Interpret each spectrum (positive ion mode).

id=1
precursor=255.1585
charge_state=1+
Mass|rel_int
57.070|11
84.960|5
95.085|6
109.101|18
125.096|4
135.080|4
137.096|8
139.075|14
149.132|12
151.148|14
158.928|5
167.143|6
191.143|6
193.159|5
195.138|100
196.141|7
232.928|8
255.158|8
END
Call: C14H23O4+; most likely C14H22O4 as [M+H]+. No structure assigned. Observed at 287 s.
Peaks:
- 57.070: C4H9+
- 95.085: C7H11+
- 109.101: C8H13+
- 125.096: C8H13O+
- 135.080: C9H11O+
- 137.096: C9H13O+
- 139.075: C8H11O2+
- 149.132: C11H17+
- 151.148: C11H19+
- 167.143: C11H19O+
- 191.143: C13H19O+
- 193.159: C13H21O+
- 195.138: C12H19O2+
- 255.158: precursor

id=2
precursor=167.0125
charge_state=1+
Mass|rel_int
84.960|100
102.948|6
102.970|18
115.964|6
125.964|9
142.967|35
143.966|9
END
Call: Likely inorganic or metal-containing ion. Observed at 302 s.

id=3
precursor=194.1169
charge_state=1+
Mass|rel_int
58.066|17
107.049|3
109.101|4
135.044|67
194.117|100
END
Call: Tentatively (4-carboxyphenyl)methyl-trimethylazanium, C[N+](C)(C)Cc1ccc(C(=O)O)cc1 (C11H16NO2, [M]+). Observed at 285 s.
Possible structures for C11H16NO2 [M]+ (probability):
- 0.57 (4-carboxyphenyl)methyl-trimethylazanium, C[N+](C)(C)Cc1ccc(C(=O)O)cc1
- 0.06 (3-carboxyphenyl)methyl-trimethylazanium, C[N+](C)(C)Cc1cccc(C(=O)O)c1
- 0.37 other
Peaks:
- 58.066: C3H8N+
- 107.049: C7H7O+
- 109.101: C8H13+
- 135.044: C8H7O2+
- 194.117: precursor

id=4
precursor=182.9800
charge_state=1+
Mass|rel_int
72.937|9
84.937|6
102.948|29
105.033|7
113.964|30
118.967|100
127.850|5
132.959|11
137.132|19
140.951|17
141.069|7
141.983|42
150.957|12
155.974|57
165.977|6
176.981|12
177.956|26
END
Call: Likely inorganic or metal-containing ion. Observed at 294 s.

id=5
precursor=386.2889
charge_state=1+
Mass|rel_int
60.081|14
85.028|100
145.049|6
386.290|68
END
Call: A weak lead: CAR 14:1;O, C21H39NO5, [M+H]+. Observed at 297 s.
Peaks:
- 60.081: C3H10N+
- 85.028: C4H5O2+
- 145.049: C6H9O4+
- 386.290: precursor

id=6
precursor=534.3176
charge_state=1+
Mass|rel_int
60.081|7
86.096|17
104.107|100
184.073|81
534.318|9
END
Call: Likely the lipid PC 18:2 (C26H48NO8P, [M+H]+). Observed at 304 s.
Peaks:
- 60.081: C3H10N+
- 86.096: C5H12N+
- 104.107: C5H14NO+
- 184.073: C5H15NO4P+
- 534.318: precursor

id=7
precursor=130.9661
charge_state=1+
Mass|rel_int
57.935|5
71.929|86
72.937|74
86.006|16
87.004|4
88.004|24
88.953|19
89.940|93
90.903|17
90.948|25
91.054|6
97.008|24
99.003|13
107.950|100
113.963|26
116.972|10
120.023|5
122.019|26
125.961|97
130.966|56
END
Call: Probably not a sample metabolite as such: iron adduct ion, FeC2H5NO2+. Observed at 294 s.

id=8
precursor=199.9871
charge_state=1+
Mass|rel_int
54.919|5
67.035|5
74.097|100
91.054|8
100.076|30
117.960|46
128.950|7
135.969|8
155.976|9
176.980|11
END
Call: Likely inorganic or metal-containing ion. Observed at 304 s.

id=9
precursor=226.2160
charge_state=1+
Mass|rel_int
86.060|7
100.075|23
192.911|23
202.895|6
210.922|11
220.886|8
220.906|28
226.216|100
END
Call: Ion formula C14H28NO+; adduct and structure open. This scan alone may not settle the call. Observed at 265 s.

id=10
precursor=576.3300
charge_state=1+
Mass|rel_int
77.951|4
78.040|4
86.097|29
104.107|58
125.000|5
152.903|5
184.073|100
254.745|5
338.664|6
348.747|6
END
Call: C28H51NO9P+; most likely C28H50NO9P as [M+H]+. No structure assigned. Likely class: Glycerophospholipids. Observed at 299 s.
Peaks:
- 86.097: C5H12N+
- 104.107: C5H14NO+
- 125.000: C2H6O4P+
- 184.073: C5H15NO4P+

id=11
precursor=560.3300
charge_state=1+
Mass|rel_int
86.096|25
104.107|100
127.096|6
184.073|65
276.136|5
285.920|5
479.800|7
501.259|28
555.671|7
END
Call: Likely the lipid LPC 18:1;O (C26H52NO8P, [M+Na]+). Another ion of the same compound would help confirm this. Observed at 306 s.
Peaks:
- 86.096: C5H12N+
- 104.107: C5H14NO+
- 501.259: C23H43NaO8P+

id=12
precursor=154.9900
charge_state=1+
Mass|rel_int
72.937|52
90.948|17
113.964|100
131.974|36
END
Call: Likely inorganic or metal-containing ion. Observed at 299 s.

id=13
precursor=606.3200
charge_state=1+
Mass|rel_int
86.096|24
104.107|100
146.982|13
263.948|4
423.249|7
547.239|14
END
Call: Fragments with one fitting formula: 104.107 C5H14NO+, 86.096 C5H12N+. Observed at 303 s.

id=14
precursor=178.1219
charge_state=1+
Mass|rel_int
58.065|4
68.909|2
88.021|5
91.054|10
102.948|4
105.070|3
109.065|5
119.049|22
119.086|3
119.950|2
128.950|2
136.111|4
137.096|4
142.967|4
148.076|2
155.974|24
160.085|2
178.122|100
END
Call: Ion formula C11H16NO+; adduct and structure open. Observed at 284 s.
Possible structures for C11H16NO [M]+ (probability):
- 0.23 trimethyl(phenacyl)azanium, C[N+](C)(C)CC(=O)c1ccccc1
- 0.18 (3-formylphenyl)methyl-trimethylazanium, C[N+](C)(C)Cc1cccc(C=O)c1
- 0.17 (2-formylphenyl)methyl-trimethylazanium, C[N+](C)(C)Cc1ccccc1C=O
- 0.04 (4-formylphenyl)methyl-trimethylazanium, C[N+](C)(C)Cc1ccc(C=O)cc1
- 0.38 other
Peaks:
- 58.065: C3H8N+
- 91.054: C7H7+
- 105.070: C8H9+
- 109.065: C7H9O+
- 119.049: C8H7O+
- 119.086: C9H11+
- 136.111: C9H14N+
- 137.096: C9H13O+
- 178.122: precursor

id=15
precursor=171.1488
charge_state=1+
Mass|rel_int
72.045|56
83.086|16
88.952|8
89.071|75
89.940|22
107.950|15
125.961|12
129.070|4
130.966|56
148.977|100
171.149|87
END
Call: Best ion formula, uncertain: C9H19N2O+. Observed at 290 s.

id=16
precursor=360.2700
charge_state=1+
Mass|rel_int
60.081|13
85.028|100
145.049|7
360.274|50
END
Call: Fragments with one fitting formula: 145.049 C6H9O4+, 85.028 C4H5O2+, 60.081 C3H10N+. Observed at 280 s.

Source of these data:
Organism or sample type: Mus musculus
MS platform: Q Exactive
Preparation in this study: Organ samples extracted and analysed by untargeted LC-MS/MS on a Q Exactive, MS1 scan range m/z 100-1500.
Sex: female
Material: lung
Data set: ABX 3D Mouse Plates 22-28
Tags: 3DMouse
